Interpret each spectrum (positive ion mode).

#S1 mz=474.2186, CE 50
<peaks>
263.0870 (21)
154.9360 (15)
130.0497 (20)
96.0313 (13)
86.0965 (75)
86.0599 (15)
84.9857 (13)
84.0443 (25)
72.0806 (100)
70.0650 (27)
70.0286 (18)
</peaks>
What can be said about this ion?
Likely formula C19H31N5O9 ([M+H]+, ion C19H32N5O9+). A better scan would help confirm this. RT = 629 s.
Peak assignments: 263.0870 C9H15N2O7+; 130.0497 C5H8NO3+; 86.0965 C5H12N+; 86.0599 C4H8NO+; 84.0443 C4H6NO+; 72.0806 C4H10N+; 70.0650 C4H8N+; 70.0286 C3H4NO+

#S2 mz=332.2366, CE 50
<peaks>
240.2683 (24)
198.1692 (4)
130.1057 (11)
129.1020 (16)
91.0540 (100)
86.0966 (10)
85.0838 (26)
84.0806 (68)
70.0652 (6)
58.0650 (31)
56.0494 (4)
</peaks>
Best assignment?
Tentatively Lys-Ala-Leu, CC(C)CC(NC(=O)C(C)NC(=O)C(N)CCCCN)C(=O)O or a related isomer (C15H30N4O4, [M+H]+). What was isolated is the M+1 isotope of that ion. The spectrum may be mixed. RT = 629 s

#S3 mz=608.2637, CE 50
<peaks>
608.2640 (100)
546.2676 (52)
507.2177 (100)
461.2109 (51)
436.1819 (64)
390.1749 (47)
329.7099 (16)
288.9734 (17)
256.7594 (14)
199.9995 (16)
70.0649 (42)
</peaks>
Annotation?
Likely formula C24H39N7O10 ([M+Na]+, ion C24H39N7NaO10+). RT = 630 s.
Peak assignments: 608.2640 C24H39N7NaO10+ precursor; 436.1819 C19H26N5O7+ (C5H13N2NaO3 lost); 70.0649 C4H8N+

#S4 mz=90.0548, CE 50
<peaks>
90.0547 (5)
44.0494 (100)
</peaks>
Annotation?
Likely formula C3H7NO2 ([M+H]+, ion C3H8NO2+). A better scan would help confirm this. RT = 630 s.
Possible structures for C3H7NO2 [M+H]+ (probability): Alanine, CC(N)C(=O)O (29%); other (71%)
Peak assignments: 90.0547 C3H8NO2+ precursor; 44.0494 C2H6N+ (CH2O2 lost)

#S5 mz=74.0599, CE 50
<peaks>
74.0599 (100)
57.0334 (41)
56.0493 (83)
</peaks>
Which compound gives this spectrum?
Ion formula C3H8NO+; adduct and structure open. May be an in-source fragment. RT = 630 s.
Peak assignments: 74.0599 C3H8NO+ precursor; 57.0334 C3H5O+ (NH3 lost); 56.0493 C3H6N+ (H2O lost)

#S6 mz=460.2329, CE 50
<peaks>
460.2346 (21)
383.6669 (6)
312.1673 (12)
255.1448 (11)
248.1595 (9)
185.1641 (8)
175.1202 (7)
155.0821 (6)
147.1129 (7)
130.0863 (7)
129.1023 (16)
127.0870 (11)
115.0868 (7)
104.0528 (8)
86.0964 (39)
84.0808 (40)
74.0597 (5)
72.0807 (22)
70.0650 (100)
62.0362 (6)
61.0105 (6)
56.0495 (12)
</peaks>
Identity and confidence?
Ion formula probably C18H34N7O5S+. RT = 630 s.
Possible structures for C18H33N7O5S [M+H]+ (probability): CSCCC(N)C(=O)NCC(=O)N1CCCC1C(=O)NC(CCCNC(=N)N)C(=O)O (in silico) (15%); other (85%)
Peak assignments: 460.2346 C18H34N7O5S+ precursor; 312.1673 C15H24N2O5+•; 255.1448 C11H19N4O3+; 248.1595 C10H22N3O4+; 185.1641 C10H21N2O+; 155.0821 C7H11N2O2+; 147.1129 C6H15N2O2+; 130.0863 C6H12NO2+; 129.1023 C6H13N2O+; 127.0870 C6H11N2O+; 115.0868 C5H11N2O+; 104.0528 C4H10NS+; 86.0964 C5H12N+; 84.0808 C5H10N+; 74.0597 C3H8NO+; 72.0807 C4H10N+; 70.0650 C4H8N+; 61.0105 C2H5S+; 56.0495 C3H6N+

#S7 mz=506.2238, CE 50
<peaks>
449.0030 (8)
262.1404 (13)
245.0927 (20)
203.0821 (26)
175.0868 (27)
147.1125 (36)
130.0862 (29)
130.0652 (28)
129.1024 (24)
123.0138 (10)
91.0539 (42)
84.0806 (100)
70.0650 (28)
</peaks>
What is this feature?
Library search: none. No confident formula. By mass alone: 147.1125 C6H15N2O2+, 130.0862 C6H12NO2+, 130.0652 C9H8N+, 129.1024 C6H13N2O+, 91.0539 C7H7+, 84.0806 C5H10N+, 70.0650 C4H8N+. Commonly read as 130.0652 (indole methylene), 91.0539 (benzyl or tropylium), 84.0806 (lysine or pipecolate immonium), though other structures fit. RT = 631 s

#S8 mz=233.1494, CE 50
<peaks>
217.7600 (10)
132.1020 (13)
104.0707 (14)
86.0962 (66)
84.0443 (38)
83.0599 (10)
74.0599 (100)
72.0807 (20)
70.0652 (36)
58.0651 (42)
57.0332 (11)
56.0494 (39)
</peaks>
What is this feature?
Likely formula C10H20N2O4 ([M+H]+, ion C10H21N2O4+). Likely class: Carboxylic acids and derivatives. RT = 631 s.
Possible structures for C10H20N2O4 [M+H]+ (probability): Threonylleucine, CC(C)CC(NC(=O)C(N)C(C)O)C(=O)O (30%); Thr-Ile, CCC(C)C(NC(=O)C(N)C(C)O)C(=O)O (10%); other (60%)
Peak assignments: 132.1020 C6H14NO2+ (C4H7NO2 lost); 104.0707 C4H10NO2+ (C6H11NO2 lost); 86.0962 C5H12N+ (C5H9NO4 lost); 84.0443 C4H6NO+ (C6H15NO3 lost); 83.0599 C4H7N2+ (C6H14O4 lost); 74.0599 C3H8NO+ (C7H13NO3 lost); 72.0807 C4H10N+ (C6H11NO4 lost); 70.0652 C4H8N+ (C6H13NO4 lost); 58.0651 C3H8N+ (C7H13NO4 lost); 57.0332 C3H5O+ (C7H16N2O3 lost); 56.0494 C3H6N+ (C7H15NO4 lost)

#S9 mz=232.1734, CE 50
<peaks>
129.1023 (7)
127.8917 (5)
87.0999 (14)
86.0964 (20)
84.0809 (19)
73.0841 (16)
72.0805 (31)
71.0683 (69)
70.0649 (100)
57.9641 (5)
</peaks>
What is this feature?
Likely formula C11H22N2O3 ([M+H]+, ion C11H23N2O3+). What was isolated is the M+1 isotope of that ion. The spectrum may be mixed. RT = 631 s

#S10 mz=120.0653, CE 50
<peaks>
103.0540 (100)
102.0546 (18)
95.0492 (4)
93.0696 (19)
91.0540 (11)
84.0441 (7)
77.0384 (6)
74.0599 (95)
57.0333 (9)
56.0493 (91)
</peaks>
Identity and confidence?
Ion formula C4H10NO3+; adduct and structure open. May be an in-source fragment. RT = 631 s.
Peak assignments: 102.0546 C4H8NO2+ (H2O lost); 84.0441 C4H6NO+ (2 H2O lost); 74.0599 C3H8NO+ (CH2O2 lost); 57.0333 C3H5O+ (CH5NO2 lost); 56.0493 C3H6N+ (CH2O2 + H2O lost)

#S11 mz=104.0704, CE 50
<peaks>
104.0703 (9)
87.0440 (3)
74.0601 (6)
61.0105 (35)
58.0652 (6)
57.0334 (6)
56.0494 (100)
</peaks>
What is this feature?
Likely formula C4H9NO2 ([M+H]+, ion C4H10NO2+). RT = 631 s.
Possible structures for C4H9NO2 [M+H]+ (probability): (3-aminooxetan-3-yl)methanol, NC1(CO)COC1 (11%); other (89%)
Peak assignments: 104.0703 C4H10NO2+ precursor; 74.0601 C3H8NO+ (CH2O lost); 58.0652 C3H8N+ (CH2O2 lost); 57.0334 C3H5O+ (CH5NO lost); 56.0494 C3H6N+ (CH4O2 lost)

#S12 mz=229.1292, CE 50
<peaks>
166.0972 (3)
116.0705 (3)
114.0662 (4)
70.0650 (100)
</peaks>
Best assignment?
[M+H]+ of C9H16N4O3, probably CC1NC(=NCCCC(N)C(=O)O)N=C1O. The spectrum may be mixed. RT = 631 s.
Possible structures for C9H16N4O3 [M+H]+ (probability): CC1NC(=NCCCC(N)C(=O)O)N=C1O (87%); other (13%)
Peak assignments: 70.0650 C4H8N+ (C5H9N3O3 lost)

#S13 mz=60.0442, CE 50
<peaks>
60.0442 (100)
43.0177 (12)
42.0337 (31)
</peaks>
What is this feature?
Ion formula C2H6NO+; adduct and structure open. May be an in-source fragment. RT = 631 s.
Peak assignments: 60.0442 C2H6NO+ precursor; 43.0177 C2H3O+ (NH3 lost); 42.0337 C2H4N+ (H2O lost)

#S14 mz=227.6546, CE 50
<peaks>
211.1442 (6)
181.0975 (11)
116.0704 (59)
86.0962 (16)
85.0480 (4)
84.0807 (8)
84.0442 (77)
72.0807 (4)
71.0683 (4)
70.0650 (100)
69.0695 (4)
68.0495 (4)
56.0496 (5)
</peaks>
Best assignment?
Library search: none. No confident formula. RT = 632 s

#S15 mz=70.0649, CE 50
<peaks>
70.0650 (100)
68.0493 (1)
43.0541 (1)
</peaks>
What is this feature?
Ion formula C4H8N+; adduct and structure open. May be an in-source fragment. RT = 633 s.
Peak assignments: 70.0650 C4H8N+ precursor; 43.0541 C3H7+ (HCN lost)

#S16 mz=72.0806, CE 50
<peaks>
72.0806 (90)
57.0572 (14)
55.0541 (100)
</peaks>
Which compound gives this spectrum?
Ion formula C4H10N+; adduct and structure open. May be an in-source fragment. RT = 633 s.
Peak assignments: 72.0806 C4H10N+ precursor; 55.0541 C4H7+ (NH3 lost)

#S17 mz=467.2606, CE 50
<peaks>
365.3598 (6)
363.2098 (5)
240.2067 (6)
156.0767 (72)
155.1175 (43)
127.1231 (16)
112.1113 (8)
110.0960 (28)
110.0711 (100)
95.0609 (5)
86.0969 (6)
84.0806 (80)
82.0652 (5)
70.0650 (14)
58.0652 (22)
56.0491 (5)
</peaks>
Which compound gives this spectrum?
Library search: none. Candidate ion formulas, none certain: C21H35N6O6+ 0.79. Top candidate: [M+H]+ of C21H34N6O6. Assuming C21H35N6O6+: assigned ions: 240.2067 C13H26N3O+, 156.0767 C6H10N3O2+, 155.1175 C8H15N2O+, 127.1231 C7H15N2+, 112.1113 C7H14N+, 110.0960 C7H12N+, 110.0711 C5H8N3+, 95.0609 C5H7N2+, 86.0969 C5H12N+, 84.0806 C5H10N+, 82.0652 C5H8N+, 70.0650 C4H8N+, 58.0652 C3H8N+, 56.0491 C3H6N+. RT = 633 s

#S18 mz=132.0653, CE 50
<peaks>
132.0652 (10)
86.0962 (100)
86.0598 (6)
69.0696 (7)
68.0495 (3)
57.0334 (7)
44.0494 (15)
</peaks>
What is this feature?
Ion formula C5H10NO3+; adduct and structure open. Some main peaks are unassigned, so the spectrum may be mixed. The spectrum may be mixed. RT = 633 s

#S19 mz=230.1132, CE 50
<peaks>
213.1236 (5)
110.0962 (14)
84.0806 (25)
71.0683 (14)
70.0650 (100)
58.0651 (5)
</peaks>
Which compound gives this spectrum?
Tentatively prolylasparagine, NC(=O)CC(NC(=O)C1CCCN1)C(=O)O or a related isomer (C9H15N3O4, [M+H]+). The spectrum may be mixed. RT = 633 s.
Possible structures for C9H15N3O4 [M+H]+ (probability): prolylasparagine, NC(=O)CC(NC(=O)C1CCCN1)C(=O)O (52%); other (48%)
Peak assignments: 110.0962 C7H12N+ (C2H4N2O4 lost); 84.0806 C5H10N+ (C4H6N2O4 lost); 70.0650 C4H8N+ (C5H8N2O4 lost); 58.0651 C3H8N+ (C6H8N2O4 lost)

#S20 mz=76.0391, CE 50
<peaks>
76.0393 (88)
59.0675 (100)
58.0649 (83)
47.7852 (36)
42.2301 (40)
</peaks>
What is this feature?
Ion formula probably C2H6NO2+. Some main peaks are unassigned, so the spectrum may be mixed. RT = 633 s

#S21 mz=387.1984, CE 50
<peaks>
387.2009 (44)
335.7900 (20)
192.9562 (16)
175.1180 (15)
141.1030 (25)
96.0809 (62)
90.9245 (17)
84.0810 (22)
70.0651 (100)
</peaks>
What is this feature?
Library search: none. No confident formula. By mass alone: 96.0809 C6H10N+, 84.0810 C5H10N+, 70.0651 C4H8N+. Commonly read as 84.0810 (lysine or pipecolate immonium), 70.0651 (proline immonium), though other structures fit. RT = 633 s

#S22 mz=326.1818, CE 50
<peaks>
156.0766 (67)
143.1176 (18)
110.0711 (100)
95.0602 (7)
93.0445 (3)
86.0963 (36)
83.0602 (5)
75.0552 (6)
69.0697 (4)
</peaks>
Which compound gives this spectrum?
Tentatively CCC(C)C(NC(=O)CN)C(=O)NC(Cc1cnc[nH]1)C(=O)O or a related isomer (C14H23N5O4, [M+H]+). RT = 634 s.
Possible structures for C14H23N5O4 [M+H]+ (probability): CCC(C)C(NC(=O)CN)C(=O)NC(Cc1cnc[nH]1)C(=O)O (38%); CC(C)CC(NC(=O)CN)C(=O)NC(Cc1cnc[nH]1)C(=O)O (5%); other (57%)
Peak assignments: 156.0766 C6H10N3O2+ (C8H14N2O2 lost); 143.1176 C7H15N2O+ (C7H9N3O3 lost); 110.0711 C5H8N3+; 95.0602 C5H7N2+; 86.0963 C5H12N+; 83.0602 C4H7N2+; 75.0552 C2H7N2O+; 69.0697 C5H9+

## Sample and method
Sample origin: Escherichia coli
Acquired on: Thermo Orbitrap Exploris 240
Dose: 4x MIC
Strain: clinical isolate
Material: culture supernatant
Time: 0 h
Project: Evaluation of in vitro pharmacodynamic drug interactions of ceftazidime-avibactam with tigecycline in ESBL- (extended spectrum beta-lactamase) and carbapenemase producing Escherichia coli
